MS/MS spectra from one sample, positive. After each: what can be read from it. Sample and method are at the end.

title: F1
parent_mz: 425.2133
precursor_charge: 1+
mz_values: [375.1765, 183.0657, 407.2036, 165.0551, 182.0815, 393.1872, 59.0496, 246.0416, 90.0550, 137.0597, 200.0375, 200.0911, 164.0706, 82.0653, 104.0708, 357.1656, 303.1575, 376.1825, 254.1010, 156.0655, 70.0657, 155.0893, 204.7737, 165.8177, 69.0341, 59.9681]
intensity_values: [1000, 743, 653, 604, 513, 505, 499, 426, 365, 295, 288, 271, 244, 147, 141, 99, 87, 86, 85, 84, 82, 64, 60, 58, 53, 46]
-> Losses from the precursor: H2O to 407.2036, CH4O to 393.1872. Fragments with one fitting formula: 156.0655 C7H10NO3+, 104.0708 C4H10NO2+, 90.0550 C3H8NO2+, 82.0653 C5H8N+, 70.0657 C4H8N+, 69.0341 C4H5O+, 59.0496 C3H7O+. Eluted at 0.5 min.

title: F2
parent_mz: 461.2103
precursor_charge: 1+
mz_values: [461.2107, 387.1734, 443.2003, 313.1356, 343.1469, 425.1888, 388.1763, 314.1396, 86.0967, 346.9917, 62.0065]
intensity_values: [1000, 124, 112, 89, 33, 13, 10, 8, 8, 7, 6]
annotation: ["precursor", "C15H28N2NaO8+ loss of C3H6O2", "C18H32N2NaO9+ loss of H2O", "C12H22N2NaO6+", "C13H24N2NaO7+", null, null, null, "C5H12N+", null, null]
-> Tentative composition C18H34N2NaO10+. This scan alone may not settle the call. Eluted at 0.4 min.
Ranked candidates for C9H17NO5 [2M+Na]+: pantothenic acid, CC(C)(CO)C(O)C(=O)NCCC(=O)O: 0.30 | none of these: 0.70

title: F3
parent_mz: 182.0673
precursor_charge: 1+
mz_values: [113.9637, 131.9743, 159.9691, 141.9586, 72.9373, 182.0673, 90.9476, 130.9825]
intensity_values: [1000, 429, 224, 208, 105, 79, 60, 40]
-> Tentative composition C6H8N5O2+. This spectrum alone may not be enough to confirm it. Some main peaks are unassigned, so the spectrum may be mixed. Eluted at 0.5 min.

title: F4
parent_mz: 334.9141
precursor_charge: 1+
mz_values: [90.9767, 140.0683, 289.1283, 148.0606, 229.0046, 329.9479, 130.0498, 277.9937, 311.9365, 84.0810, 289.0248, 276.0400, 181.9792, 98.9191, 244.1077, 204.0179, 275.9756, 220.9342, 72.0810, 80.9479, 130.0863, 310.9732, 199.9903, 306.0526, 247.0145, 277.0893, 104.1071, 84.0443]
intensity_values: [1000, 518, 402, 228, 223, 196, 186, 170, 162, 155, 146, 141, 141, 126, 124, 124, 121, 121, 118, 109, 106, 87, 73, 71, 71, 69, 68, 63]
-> Fragments with one fitting formula: 130.0863 C6H12NO2+, 130.0498 C5H8NO3+, 104.1071 C5H14NO+, 84.0810 C5H10N+, 84.0443 C4H6NO+, 72.0810 C4H10N+. Often a marker: 84.0810 (lysine or pipecolate immonium); isomers are possible. Eluted at 0.3 min.

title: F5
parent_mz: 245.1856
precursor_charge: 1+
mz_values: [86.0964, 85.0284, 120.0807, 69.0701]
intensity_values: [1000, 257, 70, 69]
annotation: ["C5H12N+", "C4H5O2+", "C8H10N+", "C5H9+"]
-> Tentatively Leucylleucine, CC(C)CC(N)C(=O)NC(CC(C)C)C(=O)O or a related isomer (C12H24N2O3, [M+H]+). Eluted at 1.5 min.
Ranked candidates for C12H24N2O3 [M+H]+: Leucylleucine, CC(C)CC(N)C(=O)NC(CC(C)C)C(=O)O: 0.55 | H-Leu-Ile-OH, CCC(C)C(NC(=O)C(N)CC(C)C)C(=O)O: 0.05 | H-Ile-Leu-OH, CCC(C)C(N)C(=O)NC(CC(C)C)C(=O)O: 0.04 | Isoleucylisoleucine, CCC(C)C(N)C(=O)NC(C(=O)O)C(C)CC: 0.03 | none of these: 0.33

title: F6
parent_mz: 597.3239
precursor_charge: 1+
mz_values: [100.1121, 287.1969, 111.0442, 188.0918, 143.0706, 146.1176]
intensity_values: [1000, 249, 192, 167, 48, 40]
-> Formula candidates: C27H53N2O8S2+ (score 0.60, explains 87%). Under C27H53N2O8S2+: assigned ions: 287.1969 C14H27N2O4+, 188.0918 C8H14NO4+, 146.1176 C7H16NO2+, 143.0706 C7H11O3+, 111.0442 C6H7O2+, 100.1121 C6H14N+. Eluted at 0.6 min.

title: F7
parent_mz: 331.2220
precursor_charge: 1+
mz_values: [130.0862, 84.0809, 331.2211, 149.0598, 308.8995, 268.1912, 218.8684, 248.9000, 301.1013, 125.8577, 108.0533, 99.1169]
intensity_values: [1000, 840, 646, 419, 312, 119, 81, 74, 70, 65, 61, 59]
annotation: ["C6H12NO2+", "C5H10N+", "precursor", "C9H9O2+", null, "C15H26NO3+ loss of CH5NO2", null, null, null, null, null, "C7H15+"]
-> Likely formula C16H30N2O5 ([M+H]+, ion C16H31N2O5+). Eluted at 1.3 min.
Ranked candidates for C16H30N2O5 [M+H]+: NC(CCCCNC(=O)CCCCCCCCC(=O)O)C(=O)O (in silico): 0.12 | NCCCCC(NC(=O)CCCCCCCCC(=O)O)C(=O)O (in silico): 0.07 | none of these: 0.81

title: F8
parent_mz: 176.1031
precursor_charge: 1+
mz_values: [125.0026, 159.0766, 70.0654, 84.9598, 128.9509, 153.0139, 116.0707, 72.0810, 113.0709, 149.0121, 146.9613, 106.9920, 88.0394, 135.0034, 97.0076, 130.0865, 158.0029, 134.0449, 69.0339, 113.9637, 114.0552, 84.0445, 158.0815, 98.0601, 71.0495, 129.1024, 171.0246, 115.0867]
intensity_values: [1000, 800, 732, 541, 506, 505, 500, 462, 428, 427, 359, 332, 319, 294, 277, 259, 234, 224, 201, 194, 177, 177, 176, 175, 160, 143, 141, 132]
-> Tentative composition C6H14N3O3+. Some main peaks are unassigned, so the spectrum may be mixed. Eluted at 0.3 min.

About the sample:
Species: Mus musculus
Mass spectrometer: Q Exactive
Preparation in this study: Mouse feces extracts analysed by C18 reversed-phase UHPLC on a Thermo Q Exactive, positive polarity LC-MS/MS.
Material: feces
Medium: high-fat diet
Genotype: Fpr1 knockout
Data set: SEED - Fpr1
